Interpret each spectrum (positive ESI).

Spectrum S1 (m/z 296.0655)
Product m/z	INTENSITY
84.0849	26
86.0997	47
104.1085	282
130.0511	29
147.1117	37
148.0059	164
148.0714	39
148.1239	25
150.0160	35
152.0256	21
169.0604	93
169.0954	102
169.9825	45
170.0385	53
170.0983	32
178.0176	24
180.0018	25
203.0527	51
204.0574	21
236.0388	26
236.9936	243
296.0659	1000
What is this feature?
Precursor loses C3H9N to 236.9936. By mass alone: 130.0511 C5H8NO3+. Observed at 16 s.

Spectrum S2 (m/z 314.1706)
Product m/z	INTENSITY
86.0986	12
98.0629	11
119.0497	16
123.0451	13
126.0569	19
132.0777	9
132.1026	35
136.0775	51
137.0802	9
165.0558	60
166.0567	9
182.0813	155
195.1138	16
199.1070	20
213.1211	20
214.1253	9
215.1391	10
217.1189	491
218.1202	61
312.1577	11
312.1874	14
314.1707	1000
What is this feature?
By mass alone: 132.1026 C6H14NO2+. Candidate ion formulas, none certain: C14H24N3O5+ 0.24. Observed at 18 s.

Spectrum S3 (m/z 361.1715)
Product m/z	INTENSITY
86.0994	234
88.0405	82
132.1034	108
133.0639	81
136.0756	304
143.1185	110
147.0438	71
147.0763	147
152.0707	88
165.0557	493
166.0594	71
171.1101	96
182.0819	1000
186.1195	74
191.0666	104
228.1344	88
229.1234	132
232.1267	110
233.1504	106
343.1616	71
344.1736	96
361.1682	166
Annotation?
By mass alone: 147.0763 C5H11N2O3+, 143.1185 C7H15N2O+, 88.0405 C3H6NO2+. Observed at 34 s.

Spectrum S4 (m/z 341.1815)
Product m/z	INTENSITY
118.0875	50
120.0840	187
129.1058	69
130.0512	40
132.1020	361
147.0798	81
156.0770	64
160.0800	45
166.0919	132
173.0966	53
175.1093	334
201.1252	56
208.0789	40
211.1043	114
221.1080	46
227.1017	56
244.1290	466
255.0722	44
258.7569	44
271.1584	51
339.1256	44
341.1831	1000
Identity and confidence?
By mass alone: 156.0770 C6H10N3O2+, 130.0512 C5H8NO3+, 118.0875 C5H12NO2+. Observed at 37 s.

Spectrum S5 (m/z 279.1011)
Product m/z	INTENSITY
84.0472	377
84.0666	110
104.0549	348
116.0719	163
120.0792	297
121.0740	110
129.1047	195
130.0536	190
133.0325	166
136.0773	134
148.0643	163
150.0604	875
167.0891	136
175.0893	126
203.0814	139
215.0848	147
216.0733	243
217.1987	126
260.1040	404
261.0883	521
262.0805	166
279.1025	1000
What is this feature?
Ion C10H19N2O5S+, likely [M+H]+ of C10H18N2O5S; structure open. Observed at 38 s.

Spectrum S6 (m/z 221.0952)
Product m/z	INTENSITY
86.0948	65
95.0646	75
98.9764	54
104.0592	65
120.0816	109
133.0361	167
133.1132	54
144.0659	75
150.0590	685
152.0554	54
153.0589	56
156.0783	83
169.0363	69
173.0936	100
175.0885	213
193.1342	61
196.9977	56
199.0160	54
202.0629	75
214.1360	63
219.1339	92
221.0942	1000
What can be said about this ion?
Precursor loses CH4S to 173.0936. By mass alone: 144.0659 C6H10NO3+. Observed at 42 s.

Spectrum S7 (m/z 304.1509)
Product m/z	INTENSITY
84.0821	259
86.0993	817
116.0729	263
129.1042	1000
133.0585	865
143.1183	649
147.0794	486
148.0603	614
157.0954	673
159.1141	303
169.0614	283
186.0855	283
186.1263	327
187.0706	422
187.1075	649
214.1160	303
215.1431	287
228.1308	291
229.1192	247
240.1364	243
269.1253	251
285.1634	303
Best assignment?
The ion is C12H22N3O6+. This scan alone may not settle the call. Observed at 42 s.

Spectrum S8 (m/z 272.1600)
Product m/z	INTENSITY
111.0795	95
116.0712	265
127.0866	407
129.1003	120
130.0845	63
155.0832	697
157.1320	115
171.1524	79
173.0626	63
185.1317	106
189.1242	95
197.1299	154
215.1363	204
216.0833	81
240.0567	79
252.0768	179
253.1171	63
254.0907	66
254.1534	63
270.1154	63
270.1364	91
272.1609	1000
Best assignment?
Tentative composition C12H22N3O4+. This scan alone may not settle the call. Observed at 45 s.

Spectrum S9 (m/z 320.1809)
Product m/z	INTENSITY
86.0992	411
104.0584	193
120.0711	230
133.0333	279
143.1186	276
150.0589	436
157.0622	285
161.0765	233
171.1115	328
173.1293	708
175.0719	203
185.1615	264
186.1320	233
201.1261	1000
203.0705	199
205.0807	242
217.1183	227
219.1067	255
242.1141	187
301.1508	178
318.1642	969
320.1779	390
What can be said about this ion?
By mass alone: 143.1186 C7H15N2O+. Observed at 49 s.

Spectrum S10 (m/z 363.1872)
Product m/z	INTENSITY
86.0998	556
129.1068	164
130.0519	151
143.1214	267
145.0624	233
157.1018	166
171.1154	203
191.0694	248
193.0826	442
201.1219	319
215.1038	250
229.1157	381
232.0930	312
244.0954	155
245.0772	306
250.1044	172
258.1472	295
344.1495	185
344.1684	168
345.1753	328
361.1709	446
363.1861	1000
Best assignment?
By mass alone: 157.1018 C12H13+. Observed at 53 s.

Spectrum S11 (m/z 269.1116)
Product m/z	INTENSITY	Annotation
109.9610	41
120.0831	79
121.0871	64	C5H13O3+ loss of C5H5N2NaO2
127.0903	86
135.0320	69
136.0626	296
137.0466	379
137.0827	50
138.0549	53	C7H8NO2+ loss of C3H10NNaO3
152.0568	1000	C4H10NO5+ loss of C6H8NNa
153.0378	39
153.0625	33
155.0629	36
156.0817	65
160.0750	36
165.0554	97	C9H9O3+ loss of CH9N2NaO2
182.0817	297	C9H12NO3+ loss of CH6NNaO2
213.0874	34
215.1377	58
223.1088	46
254.1512	53
269.1126	153	C10H18N2NaO5+ (precursor)
Identity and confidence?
Tentative composition C10H18N2NaO5+. Another ion of the same compound would help confirm this. Observed at 63 s.

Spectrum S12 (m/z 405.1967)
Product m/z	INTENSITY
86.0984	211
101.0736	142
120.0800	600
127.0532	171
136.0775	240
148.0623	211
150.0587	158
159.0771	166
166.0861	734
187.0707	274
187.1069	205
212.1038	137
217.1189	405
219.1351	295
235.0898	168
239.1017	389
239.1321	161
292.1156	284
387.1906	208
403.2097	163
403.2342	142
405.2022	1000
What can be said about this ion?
By mass alone: 159.0771 C6H11N2O3+. Observed at 68 s.

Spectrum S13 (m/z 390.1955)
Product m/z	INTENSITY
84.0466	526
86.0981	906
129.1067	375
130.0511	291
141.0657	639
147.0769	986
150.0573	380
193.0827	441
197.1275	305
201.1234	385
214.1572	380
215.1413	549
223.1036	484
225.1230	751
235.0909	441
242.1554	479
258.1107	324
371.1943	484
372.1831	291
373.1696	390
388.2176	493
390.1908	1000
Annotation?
Precursor loses NH3 to 373.1696. By mass alone: 147.0769 C5H11N2O3+, 141.0657 C6H9N2O2+, 130.0511 C5H8NO3+. Observed at 71 s.

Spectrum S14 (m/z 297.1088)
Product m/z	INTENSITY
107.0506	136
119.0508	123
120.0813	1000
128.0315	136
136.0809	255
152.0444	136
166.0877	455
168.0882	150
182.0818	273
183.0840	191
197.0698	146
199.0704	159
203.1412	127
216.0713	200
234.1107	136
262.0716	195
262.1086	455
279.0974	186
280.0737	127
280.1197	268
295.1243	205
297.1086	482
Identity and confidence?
Precursor loses H2O + NH3 to 262.0716. By mass alone: 166.0877 C9H12NO2+, 120.0813 C8H10N+. Possible markers: 120.0813 (phenylalanine immonium). Observed at 71 s.

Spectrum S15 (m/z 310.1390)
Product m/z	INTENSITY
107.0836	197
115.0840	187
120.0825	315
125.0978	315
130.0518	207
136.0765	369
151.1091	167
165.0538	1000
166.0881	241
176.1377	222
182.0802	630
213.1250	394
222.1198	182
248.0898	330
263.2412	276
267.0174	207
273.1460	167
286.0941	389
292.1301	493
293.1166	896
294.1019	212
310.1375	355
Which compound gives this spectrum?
The ion is C14H20N3O5+. This scan alone may not settle the call. Observed at 74 s.

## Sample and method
Source: Mus musculus
Instrument: maXis
Material: feces
Health: SI, NASH, obese, CD8KO
Extract: ethanol-water (9:1)
Genotype: Cd8a knockout
Strain: C57Bl/6
Method: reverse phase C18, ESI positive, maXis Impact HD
Time: 11 months
Antibiotics: none
Treatment: high-fat diet
Project: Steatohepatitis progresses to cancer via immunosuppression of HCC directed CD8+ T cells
